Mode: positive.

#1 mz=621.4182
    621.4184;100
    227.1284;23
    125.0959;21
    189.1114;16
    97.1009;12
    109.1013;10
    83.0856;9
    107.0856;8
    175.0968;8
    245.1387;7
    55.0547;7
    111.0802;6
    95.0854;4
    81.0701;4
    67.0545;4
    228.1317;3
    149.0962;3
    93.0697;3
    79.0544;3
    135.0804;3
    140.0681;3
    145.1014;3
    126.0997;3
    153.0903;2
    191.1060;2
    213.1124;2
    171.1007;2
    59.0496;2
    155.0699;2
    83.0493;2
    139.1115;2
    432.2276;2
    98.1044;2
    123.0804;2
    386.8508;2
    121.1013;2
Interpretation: [M+Na]+ of C30H62O11; best candidate, uncertain: PPG (10), CC(O)COC(C)COC(C)COC(C)COC(C)COC(C)COC(C)COC(C)COC(C)COC(C)CO. This ion alone may not settle the call. (p = 0.57). Eluted at 311 s.

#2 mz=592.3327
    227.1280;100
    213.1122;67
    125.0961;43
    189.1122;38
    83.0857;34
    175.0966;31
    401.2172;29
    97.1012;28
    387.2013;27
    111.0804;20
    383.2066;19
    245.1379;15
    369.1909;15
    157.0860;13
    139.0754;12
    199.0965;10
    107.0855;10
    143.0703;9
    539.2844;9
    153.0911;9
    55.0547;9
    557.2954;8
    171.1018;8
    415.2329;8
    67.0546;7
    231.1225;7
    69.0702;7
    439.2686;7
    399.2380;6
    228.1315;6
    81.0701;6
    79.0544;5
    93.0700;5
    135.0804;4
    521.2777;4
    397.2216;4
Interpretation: Ion formula probably C28H50NO12+. Eluted at 312 s.

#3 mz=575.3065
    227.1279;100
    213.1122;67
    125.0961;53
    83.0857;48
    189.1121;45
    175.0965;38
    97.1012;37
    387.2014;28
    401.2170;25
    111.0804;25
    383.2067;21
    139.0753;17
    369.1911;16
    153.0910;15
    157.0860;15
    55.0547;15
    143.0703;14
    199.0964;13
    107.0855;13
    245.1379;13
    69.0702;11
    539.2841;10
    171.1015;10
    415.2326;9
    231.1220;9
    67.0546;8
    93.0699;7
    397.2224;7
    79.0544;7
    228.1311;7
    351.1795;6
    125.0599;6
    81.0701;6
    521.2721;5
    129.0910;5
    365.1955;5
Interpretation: Peaks explained: 227.1279 C12H19O4+, 213.1122 C11H17O4+, 125.0961 C8H13O+, 83.0857 C6H11+. Ion formula probably C28H47O12+. Eluted at 312 s.

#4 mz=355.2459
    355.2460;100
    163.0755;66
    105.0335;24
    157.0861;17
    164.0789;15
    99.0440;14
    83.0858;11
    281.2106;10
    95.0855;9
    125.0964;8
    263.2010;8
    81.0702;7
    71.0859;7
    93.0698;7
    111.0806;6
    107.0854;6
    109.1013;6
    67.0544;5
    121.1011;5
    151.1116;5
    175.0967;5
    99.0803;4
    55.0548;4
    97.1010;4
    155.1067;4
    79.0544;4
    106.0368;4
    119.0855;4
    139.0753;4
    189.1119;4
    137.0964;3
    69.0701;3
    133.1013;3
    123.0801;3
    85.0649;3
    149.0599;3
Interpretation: Ion formula probably C20H35O5+. A better scan would help confirm this. (p = 0.75). Eluted at 312 s.

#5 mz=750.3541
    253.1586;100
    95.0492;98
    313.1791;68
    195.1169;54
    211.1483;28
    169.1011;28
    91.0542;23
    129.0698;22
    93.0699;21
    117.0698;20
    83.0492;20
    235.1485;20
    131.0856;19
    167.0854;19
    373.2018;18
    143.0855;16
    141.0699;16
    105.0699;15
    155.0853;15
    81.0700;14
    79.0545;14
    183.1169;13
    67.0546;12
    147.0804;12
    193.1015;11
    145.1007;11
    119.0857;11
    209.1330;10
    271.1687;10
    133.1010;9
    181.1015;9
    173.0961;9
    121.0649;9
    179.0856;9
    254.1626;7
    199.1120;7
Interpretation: Fragments: 313.1791 C20H25O3+, 253.1586 C18H21O+, 195.1169 C15H15+, 95.0492 C6H7O+. C34H56NO17+; most likely C34H52O17 as [M+NH4]+. No structure assigned. (p = 0.75). Eluted at 313 s.

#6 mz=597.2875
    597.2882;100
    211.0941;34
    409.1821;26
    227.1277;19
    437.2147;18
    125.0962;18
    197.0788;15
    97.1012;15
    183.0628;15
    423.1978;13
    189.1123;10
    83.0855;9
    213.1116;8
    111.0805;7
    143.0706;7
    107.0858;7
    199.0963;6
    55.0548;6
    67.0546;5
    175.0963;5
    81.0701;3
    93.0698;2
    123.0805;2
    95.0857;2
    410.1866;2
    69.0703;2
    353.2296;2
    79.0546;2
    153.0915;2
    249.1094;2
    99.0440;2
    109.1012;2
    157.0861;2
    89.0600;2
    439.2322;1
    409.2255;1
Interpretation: Ion formula probably C28H46NaO12+. Eluted at 313 s.

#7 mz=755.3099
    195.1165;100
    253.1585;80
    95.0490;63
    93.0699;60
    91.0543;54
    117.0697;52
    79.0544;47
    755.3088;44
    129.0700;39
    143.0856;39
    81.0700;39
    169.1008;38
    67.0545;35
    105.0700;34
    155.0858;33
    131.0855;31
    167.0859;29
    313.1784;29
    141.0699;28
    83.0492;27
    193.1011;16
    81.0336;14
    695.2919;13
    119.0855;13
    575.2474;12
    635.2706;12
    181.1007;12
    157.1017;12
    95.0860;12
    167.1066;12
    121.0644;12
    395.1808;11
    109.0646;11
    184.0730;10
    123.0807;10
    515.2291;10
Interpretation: Neutral losses: C2H4O2 to 695.2919, C6H12O6 to 575.2474. Ion formula probably C34H52NaO17+. This ion alone may not settle the call. (p = 0.73). Eluted at 313 s.

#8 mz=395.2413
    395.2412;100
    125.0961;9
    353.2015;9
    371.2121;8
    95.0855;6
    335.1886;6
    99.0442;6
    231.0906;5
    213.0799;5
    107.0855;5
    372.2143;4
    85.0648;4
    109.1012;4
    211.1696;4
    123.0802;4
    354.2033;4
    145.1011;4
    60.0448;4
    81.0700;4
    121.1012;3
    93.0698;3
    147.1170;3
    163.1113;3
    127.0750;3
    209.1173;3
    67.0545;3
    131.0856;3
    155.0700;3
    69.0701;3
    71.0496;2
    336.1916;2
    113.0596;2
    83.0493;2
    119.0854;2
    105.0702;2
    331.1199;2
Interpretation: Fragments with one fitting formula: 107.0855 C8H11+, 99.0442 C5H7O2+, 95.0855 C7H11+. Eluted at 313 s.

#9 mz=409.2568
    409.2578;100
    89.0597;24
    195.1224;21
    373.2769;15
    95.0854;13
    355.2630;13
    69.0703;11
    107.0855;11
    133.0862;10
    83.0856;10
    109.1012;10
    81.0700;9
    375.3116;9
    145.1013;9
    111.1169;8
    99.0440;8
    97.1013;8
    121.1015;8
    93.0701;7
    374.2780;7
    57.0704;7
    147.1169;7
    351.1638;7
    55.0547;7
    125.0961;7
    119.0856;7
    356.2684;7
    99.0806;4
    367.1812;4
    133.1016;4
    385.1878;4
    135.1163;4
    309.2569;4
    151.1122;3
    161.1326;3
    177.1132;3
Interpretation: Ion formula probably C21H38NaO6+. A better scan would help confirm this. (p = 0.71). Eluted at 314 s.

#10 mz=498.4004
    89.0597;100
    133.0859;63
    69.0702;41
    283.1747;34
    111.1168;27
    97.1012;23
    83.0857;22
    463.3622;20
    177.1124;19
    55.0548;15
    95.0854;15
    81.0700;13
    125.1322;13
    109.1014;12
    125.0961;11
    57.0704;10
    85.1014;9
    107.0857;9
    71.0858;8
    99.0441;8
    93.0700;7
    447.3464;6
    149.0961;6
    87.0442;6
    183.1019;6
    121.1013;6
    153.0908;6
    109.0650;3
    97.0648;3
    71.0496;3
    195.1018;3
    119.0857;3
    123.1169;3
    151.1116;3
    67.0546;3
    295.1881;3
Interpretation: Neutral losses: H2O + NH3 to 463.3622. Peaks explained: 283.1747 C12H27O7+, 133.0859 C6H13O3+, 111.1168 C8H15+, 97.1012 C7H13+, 89.0597 C4H9O2+, 69.0702 C5H9+. [M+NH4]+ of C25H52O8; a weak lead is CCCCCCCCCCCOCCOCCOCCOCCOCCOCCOCCO or something close to it. (p = 0.52). Eluted at 314 s.
Candidates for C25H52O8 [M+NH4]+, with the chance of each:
0.10 CCCCCCCCCCCC(O)COCCOCCOCCOCCOCCOCCO (in silico)
0.04 CCCCCCCCCCCOCCOCCOCCOCCOCCOCCOCCO
0.86 something else

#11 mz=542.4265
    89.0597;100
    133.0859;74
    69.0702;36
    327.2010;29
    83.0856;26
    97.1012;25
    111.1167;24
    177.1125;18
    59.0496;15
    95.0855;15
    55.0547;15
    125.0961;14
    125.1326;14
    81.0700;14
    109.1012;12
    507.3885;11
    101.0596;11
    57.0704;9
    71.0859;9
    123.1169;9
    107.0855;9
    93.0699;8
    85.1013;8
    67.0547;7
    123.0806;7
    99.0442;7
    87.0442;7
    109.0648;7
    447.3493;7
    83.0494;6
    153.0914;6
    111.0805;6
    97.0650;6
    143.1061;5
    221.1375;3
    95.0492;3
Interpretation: Neutral losses: H2O + NH3 to 507.3885. Peaks explained: 133.0859 C6H13O3+, 89.0597 C4H9O2+, 69.0702 C5H9+. C27H60NO9+; most likely C27H56O9 as [M+NH4]+. No structure assigned. Likely class: Organooxygen compounds. (p = 0.96). Eluted at 314 s.
Candidates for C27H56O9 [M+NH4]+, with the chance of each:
0.09 CCCCCCCCCCCC(O)COCCOCCOCCOCCOCCOCCOCCO (in silico)
0.05 CCCCCCCCCCCCOCOCCOCCOCCOCCOCCOCCOCCO
0.86 something else

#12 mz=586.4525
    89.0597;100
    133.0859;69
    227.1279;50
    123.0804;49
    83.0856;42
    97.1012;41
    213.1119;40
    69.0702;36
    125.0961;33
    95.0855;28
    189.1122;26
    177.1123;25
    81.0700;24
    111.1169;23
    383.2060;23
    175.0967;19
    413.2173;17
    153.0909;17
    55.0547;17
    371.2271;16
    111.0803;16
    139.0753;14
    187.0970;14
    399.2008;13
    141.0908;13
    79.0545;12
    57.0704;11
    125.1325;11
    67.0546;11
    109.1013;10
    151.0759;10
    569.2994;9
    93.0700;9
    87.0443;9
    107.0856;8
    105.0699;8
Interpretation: Ion formula probably C29H64NO10+. (p = 0.58). Eluted at 315 s.
Candidates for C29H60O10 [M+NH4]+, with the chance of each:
0.19 CCCCCCCCCCCOCCOCCOCCOCCOCCOCCOCCOCCOCCO
0.03 CCCCCCCCC(O)CC(OCCCC)C(O)COCCOCCOCCOCCOCCOCCO
0.78 something else

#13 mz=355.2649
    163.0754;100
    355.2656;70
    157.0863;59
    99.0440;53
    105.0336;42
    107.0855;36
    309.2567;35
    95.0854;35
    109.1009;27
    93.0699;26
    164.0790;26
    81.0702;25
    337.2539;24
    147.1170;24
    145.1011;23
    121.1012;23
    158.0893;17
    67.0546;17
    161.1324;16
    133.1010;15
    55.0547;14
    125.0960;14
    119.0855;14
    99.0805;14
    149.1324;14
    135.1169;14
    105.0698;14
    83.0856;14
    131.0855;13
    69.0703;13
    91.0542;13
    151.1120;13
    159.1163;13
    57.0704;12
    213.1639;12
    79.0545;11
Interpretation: Neutral losses: H2O to 337.2539. Ion formula probably C24H35O2+. A better scan would help confirm this. (p = 0.70). Eluted at 315 s.
Candidates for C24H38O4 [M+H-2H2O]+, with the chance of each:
0.21 Apocholic acid, CC(CCC(=O)O)C1CCC2=C3CCC4CC(O)CCC4(C)C3CC(O)C21C
0.07 CC(CCC(=O)O)C1CCC2C3C(O)CC4CCC=CC4(C)C3CC(O)C12C
0.72 something else

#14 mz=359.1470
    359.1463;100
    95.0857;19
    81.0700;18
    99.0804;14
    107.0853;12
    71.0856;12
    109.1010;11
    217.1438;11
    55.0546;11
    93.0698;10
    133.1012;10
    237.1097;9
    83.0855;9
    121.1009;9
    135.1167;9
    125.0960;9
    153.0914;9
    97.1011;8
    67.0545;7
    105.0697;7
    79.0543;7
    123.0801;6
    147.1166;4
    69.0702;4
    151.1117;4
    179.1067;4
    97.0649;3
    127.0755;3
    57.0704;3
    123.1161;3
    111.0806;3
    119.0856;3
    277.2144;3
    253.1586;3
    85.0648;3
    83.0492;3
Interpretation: Ion formula probably C18H24NaO6+. A better scan would help confirm this. (p = 0.80). Eluted at 316 s.

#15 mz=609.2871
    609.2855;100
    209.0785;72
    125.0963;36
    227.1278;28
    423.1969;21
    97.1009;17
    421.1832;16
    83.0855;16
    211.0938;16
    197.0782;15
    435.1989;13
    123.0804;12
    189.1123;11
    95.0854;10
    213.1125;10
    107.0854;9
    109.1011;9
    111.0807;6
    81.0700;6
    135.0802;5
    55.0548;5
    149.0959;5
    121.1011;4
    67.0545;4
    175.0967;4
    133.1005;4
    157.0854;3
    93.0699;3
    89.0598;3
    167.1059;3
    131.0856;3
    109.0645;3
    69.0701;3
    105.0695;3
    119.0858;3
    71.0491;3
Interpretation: Fragments with one fitting formula: 125.0963 C8H13O+, 97.1009 C7H13+, 83.0855 C6H11+. Formula candidates: C29H46NaO12+ 0.17. Eluted at 316 s.

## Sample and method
Species: Homo sapiens
Instrument: Q Exactive
Study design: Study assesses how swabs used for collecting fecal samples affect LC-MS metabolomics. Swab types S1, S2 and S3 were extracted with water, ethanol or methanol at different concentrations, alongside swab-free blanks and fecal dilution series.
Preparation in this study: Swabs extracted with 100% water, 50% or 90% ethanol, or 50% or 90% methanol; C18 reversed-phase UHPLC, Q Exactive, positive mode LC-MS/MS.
Dose: 1 mg feces
Material: feces
Method: C18 RP-UHPLC Q Exactive positive
Data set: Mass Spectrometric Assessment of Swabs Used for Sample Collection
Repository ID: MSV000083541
